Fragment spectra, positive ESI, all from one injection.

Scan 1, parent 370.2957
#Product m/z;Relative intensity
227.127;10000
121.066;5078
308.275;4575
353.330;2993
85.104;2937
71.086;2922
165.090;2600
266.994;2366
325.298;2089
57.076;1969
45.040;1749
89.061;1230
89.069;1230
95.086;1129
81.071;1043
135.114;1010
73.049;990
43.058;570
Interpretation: Composition C21H40NO4+; not identified further. Retention 468 s.

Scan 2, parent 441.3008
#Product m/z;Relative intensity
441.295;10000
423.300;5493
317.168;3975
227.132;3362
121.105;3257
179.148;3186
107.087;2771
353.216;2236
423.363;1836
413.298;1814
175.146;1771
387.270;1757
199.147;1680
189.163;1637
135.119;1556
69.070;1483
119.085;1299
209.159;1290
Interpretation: Ion formula probably C28H41O4+. A better scan would help confirm this. Retention 466 s.

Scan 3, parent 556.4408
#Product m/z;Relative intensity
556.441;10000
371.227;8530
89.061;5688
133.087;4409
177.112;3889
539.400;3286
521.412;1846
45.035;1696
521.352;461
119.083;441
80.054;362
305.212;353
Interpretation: Tentatively Octaethylene glycol monododecyl ether, CCCCCCCCCCCCOCCOCCOCCOCCOCCOCCOCCOCCO or a related isomer (C28H58O9, [M+NH4]+). Likely class: Organooxygen compounds. Confidence 0.65. Retention 468 s.
Structure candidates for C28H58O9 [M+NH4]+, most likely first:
Octaethylene glycol monododecyl ether, CCCCCCCCCCCCOCCOCCOCCOCCOCCOCCOCCOCCO: 0.65
something else: 0.35
Peak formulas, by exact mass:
45.035: C2H5O+
89.061: C4H9O2+
133.087: C6H13O3+
177.112: C8H17O4+
305.212: C19H29O3+
371.227: C16H35O9+
556.441: C28H62NO9+ precursor

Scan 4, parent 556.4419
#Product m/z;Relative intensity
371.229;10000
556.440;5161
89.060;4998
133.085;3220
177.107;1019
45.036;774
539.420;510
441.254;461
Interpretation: Likely Octaethylene glycol monododecyl ether, CCCCCCCCCCCCOCCOCCOCCOCCOCCOCCOCCOCCO or a close isomer (C28H58O9, [M+NH4]+). Confidence 0.73. Retention 470 s.
Structure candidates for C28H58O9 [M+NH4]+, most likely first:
Octaethylene glycol monododecyl ether, CCCCCCCCCCCCOCCOCCOCCOCCOCCOCCOCCOCCO: 0.73
something else: 0.27
Peak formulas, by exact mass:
89.060: C4H9O2+
133.085: C6H13O3+
371.229: C16H35O9+
539.420: C28H59O9+
556.440: C28H62NO9+ precursor

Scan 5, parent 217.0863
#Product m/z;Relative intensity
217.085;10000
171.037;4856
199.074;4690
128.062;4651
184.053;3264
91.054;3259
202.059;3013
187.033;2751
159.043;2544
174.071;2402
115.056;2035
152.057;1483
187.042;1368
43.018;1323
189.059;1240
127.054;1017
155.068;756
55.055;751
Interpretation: Composition C13H13O3+; not identified further. Confidence 1.00. Retention 470 s.
Peak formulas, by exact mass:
43.018: C2H3O+
55.055: C4H7+
91.054: C7H7+
127.054: C10H7+
159.043: C10H7O2+
199.074: C13H11O2+
217.085: C13H13O3+ precursor

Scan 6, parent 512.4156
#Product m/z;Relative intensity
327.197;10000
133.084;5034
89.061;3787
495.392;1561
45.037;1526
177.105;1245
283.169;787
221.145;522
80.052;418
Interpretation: Composition C26H58NO8+; not identified further. A better scan would help confirm this. Some main peaks are unassigned, so the spectrum may be mixed. Retention 471 s.

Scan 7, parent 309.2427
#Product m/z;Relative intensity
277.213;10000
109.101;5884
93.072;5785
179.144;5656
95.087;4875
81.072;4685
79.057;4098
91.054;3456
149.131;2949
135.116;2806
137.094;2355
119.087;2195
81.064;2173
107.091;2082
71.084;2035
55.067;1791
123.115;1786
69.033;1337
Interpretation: Ion C19H33O3+, likely [M+H]+ of C19H32O3; structure open. Retention 470 s.

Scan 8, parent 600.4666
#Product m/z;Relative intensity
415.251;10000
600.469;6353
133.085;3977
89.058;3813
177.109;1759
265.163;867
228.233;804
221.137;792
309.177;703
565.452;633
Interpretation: Likely Polidocanol, CCCCCCCCCCCCOCCOCCOCCOCCOCCOCCOCCOCCOCCO or a close isomer (C30H62O10, [M+NH4]+). Confidence 0.70. Retention 468 s.
Structure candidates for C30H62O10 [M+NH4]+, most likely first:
Polidocanol, CCCCCCCCCCCCOCCOCCOCCOCCOCCOCCOCCOCCOCCO: 0.70
something else: 0.30
Peak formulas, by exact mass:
133.085: C6H13O3+
221.137: C10H21O5+
228.233: C14H30NO+
265.163: C12H25O6+
415.251: C18H39O10+
600.469: C30H66NO10+ precursor

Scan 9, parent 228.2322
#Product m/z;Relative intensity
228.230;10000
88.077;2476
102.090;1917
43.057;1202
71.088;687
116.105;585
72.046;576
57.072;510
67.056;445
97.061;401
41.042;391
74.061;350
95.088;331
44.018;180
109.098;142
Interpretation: Small ions: 88.077 C4H10NO+, 74.061 C3H8NO+. No confident formula. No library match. Retention 473 s.

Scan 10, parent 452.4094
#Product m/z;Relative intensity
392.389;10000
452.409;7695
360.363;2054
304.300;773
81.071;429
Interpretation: Ion C28H54NO3+, likely [M+H]+ of C28H53NO3; structure open. Confidence 0.74. Retention 462 s.
Peak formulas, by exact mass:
81.071: C6H9+
304.300: C21H38N+
360.363: C25H46N+
392.389: C26H50NO+
452.409: C28H54NO3+ precursor

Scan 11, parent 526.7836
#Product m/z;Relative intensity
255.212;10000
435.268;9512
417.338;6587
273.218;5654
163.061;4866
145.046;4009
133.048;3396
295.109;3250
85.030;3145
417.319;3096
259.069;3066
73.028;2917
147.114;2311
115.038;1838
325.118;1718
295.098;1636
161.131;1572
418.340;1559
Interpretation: Small ions: 85.030 C4H5O2+, 73.028 C3H5O2+. No confident formula. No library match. Retention 461 s.

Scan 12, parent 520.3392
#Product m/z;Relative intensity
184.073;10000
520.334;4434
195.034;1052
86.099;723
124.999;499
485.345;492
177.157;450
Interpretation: Likely the lipid LPC 18:2 (C26H50NO7P, [M+H]+). Confidence 0.82. Retention 457 s.
Peak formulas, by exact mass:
124.999: C2H6O4P+
184.073: C5H15NO4P+
520.334: C26H51NO7P+ precursor

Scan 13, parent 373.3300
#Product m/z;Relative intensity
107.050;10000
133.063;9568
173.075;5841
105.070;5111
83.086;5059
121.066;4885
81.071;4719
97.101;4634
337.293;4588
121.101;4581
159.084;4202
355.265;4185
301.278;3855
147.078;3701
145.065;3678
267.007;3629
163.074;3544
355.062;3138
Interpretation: Small ions: 121.101 C9H13+, 121.066 C8H9O+, 105.070 C8H9+, 97.101 C7H13+, 83.086 C6H11+, 81.071 C6H9+. No confident formula. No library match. Retention 466 s.

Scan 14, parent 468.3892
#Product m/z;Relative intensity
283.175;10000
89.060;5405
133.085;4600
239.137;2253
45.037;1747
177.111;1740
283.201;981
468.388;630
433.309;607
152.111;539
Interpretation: Ion formula probably C24H54NO7+. Confidence 0.77. Retention 473 s.
Peak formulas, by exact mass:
283.175: C12H27O7+
468.388: C24H54NO7+ precursor

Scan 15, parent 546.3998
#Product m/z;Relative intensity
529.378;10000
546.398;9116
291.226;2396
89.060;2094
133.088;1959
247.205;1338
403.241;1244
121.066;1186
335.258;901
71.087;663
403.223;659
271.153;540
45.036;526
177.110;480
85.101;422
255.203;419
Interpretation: Composition C29H56NO8+; not identified further. A better scan would help confirm this. Retention 459 s.

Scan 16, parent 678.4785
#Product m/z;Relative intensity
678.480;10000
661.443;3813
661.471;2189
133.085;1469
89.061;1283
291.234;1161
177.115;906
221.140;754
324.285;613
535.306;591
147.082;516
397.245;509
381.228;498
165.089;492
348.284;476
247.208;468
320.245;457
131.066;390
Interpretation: Composition C35H68NO11+; not identified further. Confidence 1.00. Retention 451 s.
Peak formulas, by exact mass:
89.061: C4H9O2+
133.085: C6H13O3+
147.082: C10H11O+
291.234: C19H31O2+
320.245: C16H34NO5+
397.245: C18H37O9+
678.480: C35H68NO11+ precursor

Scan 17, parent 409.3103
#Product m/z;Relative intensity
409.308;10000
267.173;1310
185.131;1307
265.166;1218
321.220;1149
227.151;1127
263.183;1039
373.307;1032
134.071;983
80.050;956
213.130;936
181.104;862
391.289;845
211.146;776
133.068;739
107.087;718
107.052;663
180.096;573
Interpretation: Composition C28H41O2+; not identified further. A better scan would help confirm this. Retention 473 s.

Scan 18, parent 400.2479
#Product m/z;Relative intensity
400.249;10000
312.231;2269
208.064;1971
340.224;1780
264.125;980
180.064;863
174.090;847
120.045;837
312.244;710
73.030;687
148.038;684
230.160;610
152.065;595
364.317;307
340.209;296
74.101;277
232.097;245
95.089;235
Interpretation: Small ions: 73.030 C3H5O2+. No confident formula. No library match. Retention 470 s.

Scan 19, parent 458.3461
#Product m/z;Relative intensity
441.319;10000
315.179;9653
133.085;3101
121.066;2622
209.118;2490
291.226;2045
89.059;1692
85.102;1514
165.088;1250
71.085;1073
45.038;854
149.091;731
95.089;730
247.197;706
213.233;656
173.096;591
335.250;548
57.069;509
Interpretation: Tentatively CCCCCCC(C)(C)c1ccc(OCCOCCOCCOCCOCCO)cc1 or a related isomer (C25H44O6, [M+NH4]+). Confidence 0.52. Retention 465 s.
Structure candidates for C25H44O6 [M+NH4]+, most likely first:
CCCCCCC(C)(C)c1ccc(OCCOCCOCCOCCOCCO)cc1: 0.39
CCCCCCCCCc1ccc(OCCOCCOCCOCCOCCO)cc1: 0.06
CCC(C)CCC(CC)c1ccc(OCCOCCOCCOCCOCCO)cc1: 0.04
CCCCCC(C)(CC)c1ccc(OCCOCCOCCOCCOCCO)cc1: 0.04
something else: 0.47
Peak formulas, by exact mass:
57.069: C4H9+
71.085: C5H11+
85.102: C6H13+
121.066: C8H9O+
173.096: C12H13O+
209.118: C12H17O3+
315.179: C16H27O6+
441.319: C25H45O6+

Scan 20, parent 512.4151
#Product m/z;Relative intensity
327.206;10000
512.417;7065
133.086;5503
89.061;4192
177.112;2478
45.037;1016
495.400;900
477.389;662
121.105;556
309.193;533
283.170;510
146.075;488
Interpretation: Ion C26H58NO8+, likely [M+NH4]+ of C26H54O8; structure open. A better scan would help confirm this. Confidence 0.92. Retention 473 s.
Structure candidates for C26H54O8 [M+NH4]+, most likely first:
Dodecylheptaglycol, CCCCCCCCCCCCOCCOCCOCCOCCOCCOCCOCCO: 0.35
something else: 0.65
Peak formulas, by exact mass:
89.061: C4H9O2+
133.086: C6H13O3+
177.112: C8H17O4+
512.417: C26H58NO8+ precursor

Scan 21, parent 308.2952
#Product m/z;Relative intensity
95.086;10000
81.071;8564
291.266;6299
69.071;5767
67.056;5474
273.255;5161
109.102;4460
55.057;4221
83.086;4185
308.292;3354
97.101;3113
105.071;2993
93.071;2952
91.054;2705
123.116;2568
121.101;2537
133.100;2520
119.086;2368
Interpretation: Ion C20H38NO+, likely [M+H]+ of C20H37NO; structure open. Confidence 0.75. Retention 459 s.
Peak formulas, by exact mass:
69.071: C5H9+
81.071: C6H9+
83.086: C6H11+
91.054: C7H7+
93.071: C7H9+
95.086: C7H11+
97.101: C7H13+
105.071: C8H9+
109.102: C8H13+
119.086: C9H11+
121.101: C9H13+
123.116: C9H15+
133.100: C10H13+
291.266: C20H35O+
308.292: C20H38NO+ precursor

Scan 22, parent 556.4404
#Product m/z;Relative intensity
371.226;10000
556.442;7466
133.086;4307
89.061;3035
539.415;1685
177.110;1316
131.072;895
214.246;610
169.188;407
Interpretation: Likely Octaethylene glycol monododecyl ether, CCCCCCCCCCCCOCCOCCOCCOCCOCCOCCOCCOCCO or a close isomer (C28H58O9, [M+NH4]+). Likely class: Organooxygen compounds. Confidence 0.70. Retention 472 s.
Structure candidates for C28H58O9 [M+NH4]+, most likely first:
Octaethylene glycol monododecyl ether, CCCCCCCCCCCCOCCOCCOCCOCCOCCOCCOCCOCCO: 0.70
something else: 0.30
Peak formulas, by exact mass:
89.061: C4H9O2+
133.086: C6H13O3+
371.226: C16H35O9+
539.415: C28H59O9+
556.442: C28H62NO9+ precursor

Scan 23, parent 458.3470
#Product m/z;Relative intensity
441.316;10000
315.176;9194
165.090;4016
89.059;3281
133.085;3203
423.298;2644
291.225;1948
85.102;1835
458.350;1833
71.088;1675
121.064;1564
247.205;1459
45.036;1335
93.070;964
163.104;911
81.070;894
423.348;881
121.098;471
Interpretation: Composition C25H48NO6+; not identified further. A better scan would help confirm this. Retention 464 s.

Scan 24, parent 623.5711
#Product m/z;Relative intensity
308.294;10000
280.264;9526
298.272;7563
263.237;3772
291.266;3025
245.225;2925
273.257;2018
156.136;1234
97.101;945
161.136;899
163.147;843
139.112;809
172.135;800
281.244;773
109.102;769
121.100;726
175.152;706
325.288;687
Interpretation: Small ions: 172.135 C9H18NO2+, 109.102 C8H13+, 97.101 C7H13+. No confident formula. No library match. Retention 459 s.

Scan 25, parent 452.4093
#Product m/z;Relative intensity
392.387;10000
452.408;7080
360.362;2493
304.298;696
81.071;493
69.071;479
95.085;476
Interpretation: Ion C28H54NO3+, likely [M+H]+ of C28H53NO3; structure open. Confidence 0.74. Retention 461 s.
Peak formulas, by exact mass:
81.071: C6H9+
95.085: C7H11+
304.298: C21H38N+
360.362: C25H46N+
392.387: C26H50NO+
452.408: C28H54NO3+ precursor

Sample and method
Source given for the study: unidentified soil organisms
MS platform: TripleTOF 5600
Material: soil
Method: positive mode, TripleTOF 5600
Data set: Nitrogen deposition soil samples
Accession: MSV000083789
